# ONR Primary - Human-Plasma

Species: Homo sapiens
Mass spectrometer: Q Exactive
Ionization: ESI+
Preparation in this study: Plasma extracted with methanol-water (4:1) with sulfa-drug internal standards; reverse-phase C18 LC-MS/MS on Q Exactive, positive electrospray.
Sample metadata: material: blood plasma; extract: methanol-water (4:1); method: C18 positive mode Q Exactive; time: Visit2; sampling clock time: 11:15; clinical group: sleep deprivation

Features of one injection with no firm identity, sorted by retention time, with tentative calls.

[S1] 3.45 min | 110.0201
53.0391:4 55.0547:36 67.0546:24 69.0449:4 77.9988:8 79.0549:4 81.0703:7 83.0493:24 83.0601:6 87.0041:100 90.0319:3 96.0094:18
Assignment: Probably not a sample metabolite as such: magnesium adduct ion, MgC2H4N3O+. A better scan would help confirm this.

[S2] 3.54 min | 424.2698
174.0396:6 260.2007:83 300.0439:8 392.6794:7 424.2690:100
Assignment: Tentative composition C23H38NO6+. A better scan would help confirm this.
Peak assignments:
- 174.0396 C6H8NO5+
- 260.2007 C17H26NO+ loss of C6H12O5
- 424.2690 precursor

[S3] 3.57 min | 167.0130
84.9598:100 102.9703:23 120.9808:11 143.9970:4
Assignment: Likely inorganic or metal-containing ion.

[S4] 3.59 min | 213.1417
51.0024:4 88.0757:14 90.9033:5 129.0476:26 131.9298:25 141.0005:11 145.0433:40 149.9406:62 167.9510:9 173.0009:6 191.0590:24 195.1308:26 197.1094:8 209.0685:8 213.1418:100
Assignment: Neutral losses: H2O to 195.1308.

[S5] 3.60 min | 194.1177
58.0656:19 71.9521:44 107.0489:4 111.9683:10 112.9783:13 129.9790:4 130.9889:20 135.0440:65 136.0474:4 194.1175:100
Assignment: C11H16NO2+; most likely C11H16NO2 as [M]+. No structure assigned.

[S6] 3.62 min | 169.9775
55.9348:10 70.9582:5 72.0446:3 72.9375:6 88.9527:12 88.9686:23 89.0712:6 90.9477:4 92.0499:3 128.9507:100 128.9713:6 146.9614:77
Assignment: Likely inorganic or metal-containing ion.

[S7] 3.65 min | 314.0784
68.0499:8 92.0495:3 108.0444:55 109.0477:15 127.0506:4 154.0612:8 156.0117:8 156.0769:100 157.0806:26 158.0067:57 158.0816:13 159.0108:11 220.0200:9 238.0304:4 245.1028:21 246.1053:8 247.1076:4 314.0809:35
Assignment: Fragments with one fitting formula: 156.0769 C6H10N3O2+, 108.0444 C6H6NO+.

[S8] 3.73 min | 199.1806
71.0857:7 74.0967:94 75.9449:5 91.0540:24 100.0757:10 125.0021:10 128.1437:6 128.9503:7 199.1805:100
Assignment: C11H23N2O+; most likely C11H22N2O as [M+H]+. No structure assigned. Class: Organic carbonic acids and derivatives.
Peak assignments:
- 71.0857 C5H11+ loss of C6H12N2O
- 74.0967 C4H12N+ loss of C7H11NO
- 91.0540 C7H7+ loss of C4H16N2O
- 100.0757 C5H10NO+ loss of C6H13N
- 128.1437 C8H18N+ loss of C3H5NO
- 199.1805 precursor
Possible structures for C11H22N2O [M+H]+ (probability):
- 3-cyclohexyl-1,1-diethylurea, CCN(CC)C(=O)NC1CCCCC1 0.20
- other 0.80

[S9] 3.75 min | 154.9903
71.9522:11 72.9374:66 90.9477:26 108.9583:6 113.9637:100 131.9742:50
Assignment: Likely inorganic or metal-containing ion.

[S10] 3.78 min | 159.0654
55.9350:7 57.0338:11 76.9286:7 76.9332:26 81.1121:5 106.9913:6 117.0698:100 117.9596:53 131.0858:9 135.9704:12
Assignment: Likely inorganic or metal-containing ion. A better scan would help confirm this.

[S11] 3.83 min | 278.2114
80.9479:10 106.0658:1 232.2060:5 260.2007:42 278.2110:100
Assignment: C17H28NO2+; most likely C17H27NO2 as [M+H]+. No structure assigned.
Peak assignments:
- 232.2060 C16H26N+ loss of CH2O2
- 260.2007 C17H26NO+ loss of H2O
- 278.2110 precursor

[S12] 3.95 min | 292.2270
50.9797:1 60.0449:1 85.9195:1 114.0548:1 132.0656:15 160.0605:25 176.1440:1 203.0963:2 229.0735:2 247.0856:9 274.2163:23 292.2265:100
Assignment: Tentative composition C18H30NO2+.

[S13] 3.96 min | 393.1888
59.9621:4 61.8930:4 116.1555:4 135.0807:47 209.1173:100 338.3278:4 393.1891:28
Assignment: Fragments with one fitting formula: 135.0807 C9H11O+. Formula candidates: C19H30NaO7+ (score 0.09, explains 68%).

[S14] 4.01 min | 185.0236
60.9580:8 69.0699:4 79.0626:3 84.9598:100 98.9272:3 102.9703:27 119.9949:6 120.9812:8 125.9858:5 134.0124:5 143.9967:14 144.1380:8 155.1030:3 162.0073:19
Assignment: Probably not a sample metabolite as such: calcium adduct ion, CaC5H9N2O3+.

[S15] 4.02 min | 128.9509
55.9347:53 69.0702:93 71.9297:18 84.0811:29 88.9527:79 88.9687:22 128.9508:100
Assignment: Likely inorganic or metal-containing ion. A better scan would help confirm this.

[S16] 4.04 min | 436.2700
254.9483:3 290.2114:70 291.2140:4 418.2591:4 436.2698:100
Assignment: C24H38NO6+; most likely C24H37NO6 as [M+H]+. No structure assigned.
Peak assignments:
- 290.2114 C18H28NO2+ loss of C6H10O4
- 418.2591 C24H36NO5+ loss of H2O
- 436.2698 precursor

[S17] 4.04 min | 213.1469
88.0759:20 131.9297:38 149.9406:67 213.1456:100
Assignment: Likely inorganic or metal-containing ion.

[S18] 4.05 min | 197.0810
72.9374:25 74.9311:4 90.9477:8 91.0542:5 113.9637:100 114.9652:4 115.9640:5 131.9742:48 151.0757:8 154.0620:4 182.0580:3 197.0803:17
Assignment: C10H13O4+; most likely C10H12O4 as [M+H]+. No structure assigned. Much of the strong signal is not assigned to this ion.

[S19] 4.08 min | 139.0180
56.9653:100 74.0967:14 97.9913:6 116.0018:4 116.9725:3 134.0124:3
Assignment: Likely inorganic or metal-containing ion.

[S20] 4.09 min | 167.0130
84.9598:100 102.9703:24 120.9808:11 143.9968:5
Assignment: Likely inorganic or metal-containing ion.

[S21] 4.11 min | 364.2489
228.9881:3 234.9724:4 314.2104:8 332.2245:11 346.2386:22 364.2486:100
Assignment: C21H34NO4+; most likely C21H33NO4 as [M+H]+. No structure assigned.

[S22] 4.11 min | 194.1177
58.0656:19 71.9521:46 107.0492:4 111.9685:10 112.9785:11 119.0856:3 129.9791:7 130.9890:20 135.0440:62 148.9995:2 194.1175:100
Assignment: C11H16NO2+; most likely C11H16NO2 as [M]+. No structure assigned.
